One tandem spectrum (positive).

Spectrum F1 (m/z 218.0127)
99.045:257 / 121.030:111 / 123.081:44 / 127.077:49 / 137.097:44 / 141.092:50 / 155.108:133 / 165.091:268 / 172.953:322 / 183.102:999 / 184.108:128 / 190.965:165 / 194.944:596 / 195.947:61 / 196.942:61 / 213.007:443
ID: Small ions: 99.045 C5H7O2+. No confident formula. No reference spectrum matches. Elutes at 87 s.

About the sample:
Organism or sample type: Zea mays
Mass spectrometer: Q-Exactive
Preparation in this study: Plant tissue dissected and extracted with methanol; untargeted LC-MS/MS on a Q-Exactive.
Material: corn plant tissue
Extract: methanol
Treatment: untreated control
Study: Corn-Bacillus Interaction V
Keywords: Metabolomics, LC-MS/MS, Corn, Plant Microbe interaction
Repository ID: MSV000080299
